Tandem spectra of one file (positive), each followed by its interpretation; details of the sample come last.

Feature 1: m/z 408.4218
408.4214 (1000) <precursor> | 156.1382 (226) <C9H18NO+> | 135.1174 (200) <C10H15+> | 175.1117 (199) | 161.0963 (192) | 275.2736 (161) | 95.0867 (121) <C7H11+> | 149.1328 (111) <C11H17+> | 81.0709 (108) <C6H9+> | 163.1118 (106) | 109.1019 (105) <C8H13+> | 163.1485 (101) <C12H19+> | 107.0872 (98) <C8H11+> | 149.0960 (90) | 121.1027 (86) <C9H13+> | 177.1621 (78) <C13H21+> | 83.0879 (75) | 184.1697 (64) <C11H22NO+> | 111.1172 (62) <C8H15+> | 85.1028 (58) <C6H13+> | 145.1020 (58) | 105.0695 (55) <C8H9+>
Call: Tentative composition C27H54NO+. A better scan would help confirm this. Estimated probability 0.61. Elutes at 10.6 min.
Chance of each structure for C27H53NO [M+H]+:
- N-pentyldocos-11-enamide, CCCCCCCCCCC=CCCCCCCCCCC(=O)NCCCCC, p=21%
- not listed, p=79%

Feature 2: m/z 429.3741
165.0913 (1000) <C10H13O2+> | 164.0835 (185) | 205.1227 (144) <C13H17O2+> | 177.0911 (108) <C11H13O2+> | 163.1121 (100) <C11H15O+> | 166.0949 (97) | 191.1067 (96) <C12H15O2+> | 429.3747 (82) <precursor> | 149.0963 (77) <C10H13O+> | 219.1382 (46) <C14H19O2+> | 137.0961 (44) <C9H13O+> | 175.1118 (32) | 136.0878 (28) | 233.1538 (24) | 135.0810 (24) | 187.1120 (22) | 201.1271 (20)
Call: Tentative composition C29H49O2+. Class: Prenol lipids. Estimated probability 0.69. Elutes at 10.6 min.
Chance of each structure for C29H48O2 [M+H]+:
- C=C(C)CCCC(C)CCCC(C)CCCC1(C)CCc2c(C)c(O)c(C)c(C)c2O1, p=24%
- not listed, p=76%

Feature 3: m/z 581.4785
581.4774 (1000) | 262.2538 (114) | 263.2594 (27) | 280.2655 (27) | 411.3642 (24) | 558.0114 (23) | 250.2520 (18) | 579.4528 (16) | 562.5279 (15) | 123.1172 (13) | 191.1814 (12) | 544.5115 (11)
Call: Composition C33H66NaO6+; not identified further. This ion alone may not settle the call. Elutes at 10.7 min.

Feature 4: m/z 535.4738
227.1994 (1000) <C14H27O2+> | 263.2362 (946) <C18H31O+> | 381.8000 (798) | 109.1004 (704) <C8H13+> | 254.2469 (677) | 306.2828 (593) | 237.2234 (542) <C16H29O+> | 336.8034 (508) | 245.2254 (492) <C18H29+> | 426.8014 (448) | 83.0859 (444) <C6H11+> | 282.2818 (441) | 149.1340 (421) <C11H17+> | 533.3928 (414) | 264.2677 (404) | 95.0871 (387) <C7H11+> | 147.1160 (384) <C11H15+> | 121.1011 (377) <C9H13+> | 532.3945 (367) | 97.1017 (337) <C7H13+> | 125.0963 (300) <C8H13O+> | 471.7979 (300)
Call: Tentative composition C34H63O4+. Estimated probability 0.54. Elutes at 10.7 min.

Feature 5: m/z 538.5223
264.2694 (1000) <C18H34N+> | 265.2726 (210) | 282.2798 (176) <C18H36NO+> | 252.2694 (112) <C17H34N+> | 236.2378 (73) <C16H30N+> | 520.5101 (34) | 283.2837 (31) | 253.2721 (24)
Call: Probably Cer 34:1;O2, C34H67NO3, as [M+H]+. Estimated probability 0.77. Elutes at 10.8 min.

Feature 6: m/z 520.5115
264.2693 (1000) <C18H34N+> | 265.2715 (214) | 282.2806 (170) <C18H36NO+> | 252.2692 (123) <C17H34N+> | 236.2369 (80) <C16H30N+> | 283.2838 (42) | 253.2731 (23) | 266.2745 (22)
Call: Probably Cer 34:1;O2, C34H67NO3, as [M+H-H2O]+. Estimated probability 0.72. Elutes at 10.9 min.

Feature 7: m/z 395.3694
147.1188 (1000) <C11H15+> | 145.1022 (875) <C11H13+> | 159.1173 (788) <C12H15+> | 161.1333 (778) <C12H17+> | 121.1023 (589) <C9H13+> | 133.1010 (546) <C10H13+> | 109.1026 (522) <C8H13+> | 395.3721 (464) <precursor> | 134.1050 (430) | 95.0882 (416) | 149.1318 (406) <C11H17+>
Call: Tentative composition C29H47+. Estimated probability 0.54. Elutes at 11.0 min.

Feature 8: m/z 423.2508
180.9894 (1000) <C4H6O6P+> | 152.9948 (424) <C3H6O5P+> | 162.9786 (339) <C4H4O5P+> | 134.9834 (89) <C3H4O4P+> | 198.9996 (79) <C4H8O7P+> | 421.2365 (42) | 181.9882 (37)
Call: [M+H]+ of C20H39O7P; best candidate, uncertain: dibutyl 2-dibutoxyphosphorylbutanedioate, CCCCOC(=O)CC(C(=O)OCCCC)P(=O)(OCCCC)OCCCC. Estimated probability 0.64. Elutes at 12.1 min.
Chance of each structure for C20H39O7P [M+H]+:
- dibutyl 2-dibutoxyphosphorylbutanedioate, CCCCOC(=O)CC(C(=O)OCCCC)P(=O)(OCCCC)OCCCC, p=64%
- not listed, p=36%

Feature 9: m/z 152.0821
110.0726 (1000) <C5H8N3+ (C2H2O lost)> | 124.0864 (772) <C6H10N3+ (CO lost)> | 109.0745 (501) <C6H9N2+ (HNCO lost)> | 125.1076 (473) | 83.0614 (403) <C4H7N2+ (C3H3NO lost)> | 136.0969 (373) | 107.0696 (342) | 152.0814 (324) <precursor> | 96.0816 (299) <C6H10N+ (CN2O lost)> | 122.0862 (279) | 133.0760 (251) | 92.0498 (239) <C6H6N+ (CH4N2O lost)> | 123.0928 (235) | 135.0908 (235) | 80.0516 (216) | 94.0668 (168) <C6H8N+ (CH2N2O lost)> | 111.0941 (159) | 150.1272 (158) | 105.0439 (156) <C6H5N2+ (CH5NO lost)> | 134.0726 (146) <C7H8N3+ (H2O lost)> | 93.0470 (125) | 66.0368 (119)
Call: Likely formula C7H9N3O ([M+H]+, ion C7H10N3O+). Estimated probability 0.88. Elutes at 12.1 min.
Chance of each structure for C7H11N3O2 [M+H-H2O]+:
- 1-Methyl-L-histidine, Cn1cnc(CC(N)C(=O)O)c1, p=17%
- not listed, p=83%

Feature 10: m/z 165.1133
148.0873 (1000) <C8H10N3+ (NH3 lost)> | 83.0623 (719) <C4H7N2+ (C4H6N2 lost)> | 124.0875 (666) <C6H10N3+ (C2H3N lost)> | 123.0911 (509) <C7H11N2+ (CH2N2 lost)> | 147.0919 (429) | 107.0602 (205) <C6H7N2+ (C2H6N2 lost)> | 125.0830 (181) <C5H9N4+ (C3H4 lost)> | 149.0884 (162) | 109.0768 (158) <C6H9N2+ (C2H4N2 lost)> | 106.0654 (147) <C7H8N+ (CH5N3 lost)> | 163.1229 (143) | 136.0884 (137) <C7H10N3+ (CH3N lost)> | 121.0884 (134) | 133.0736 (132) | 163.0994 (116) | 122.0773 (111) | 137.0939 (95) | 105.0443 (91) <C6H5N2+ (C2H8N2 lost)> | 135.0959 (90) | 66.0349 (77) <C4H4N+ (C4H9N3 lost)> | 125.1078 (73) <C7H13N2+ (CN2 lost)> | 108.0785 (72)
Call: Tentative composition C8H13N4+. Estimated probability 0.81. Elutes at 12.2 min.

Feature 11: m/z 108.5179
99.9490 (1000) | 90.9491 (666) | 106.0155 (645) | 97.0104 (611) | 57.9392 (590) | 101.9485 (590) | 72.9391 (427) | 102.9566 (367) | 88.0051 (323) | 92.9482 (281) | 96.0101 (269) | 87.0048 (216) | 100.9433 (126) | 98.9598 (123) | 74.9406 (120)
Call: Reads as inorganic or metal-containing ion. A better scan would help confirm this. Estimated probability 0.77. Elutes at 12.2 min.

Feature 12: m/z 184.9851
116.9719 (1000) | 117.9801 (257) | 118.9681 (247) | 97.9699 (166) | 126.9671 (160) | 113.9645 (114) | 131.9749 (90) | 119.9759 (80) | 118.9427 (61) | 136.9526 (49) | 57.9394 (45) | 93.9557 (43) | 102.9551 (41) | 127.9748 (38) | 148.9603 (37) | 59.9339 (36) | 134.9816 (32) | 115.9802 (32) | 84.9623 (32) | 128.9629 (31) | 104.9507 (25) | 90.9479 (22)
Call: Reads as inorganic or metal-containing ion. Estimated probability 0.80. Elutes at 12.3 min.

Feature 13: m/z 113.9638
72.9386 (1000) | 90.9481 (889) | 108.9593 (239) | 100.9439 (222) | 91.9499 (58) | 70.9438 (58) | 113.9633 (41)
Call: Reads as inorganic or metal-containing ion. Estimated probability 0.80. Elutes at 12.4 min.

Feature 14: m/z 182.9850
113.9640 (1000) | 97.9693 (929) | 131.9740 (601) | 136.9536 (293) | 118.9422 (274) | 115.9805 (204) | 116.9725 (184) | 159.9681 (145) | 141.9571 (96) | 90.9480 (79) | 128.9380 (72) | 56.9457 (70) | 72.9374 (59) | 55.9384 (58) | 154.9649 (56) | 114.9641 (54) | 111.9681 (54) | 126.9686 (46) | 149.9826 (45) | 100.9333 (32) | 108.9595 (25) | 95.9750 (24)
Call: Reads as inorganic or metal-containing ion. Estimated probability 0.80. Elutes at 12.4 min.

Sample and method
Species: Homo sapiens
MS platform: maXis
Preparation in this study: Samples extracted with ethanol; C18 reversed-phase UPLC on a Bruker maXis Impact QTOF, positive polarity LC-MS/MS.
Method: C18 RP-UPLC maXis Impact positive mode
Clinical group: healthy late preterm infant
Material: feces
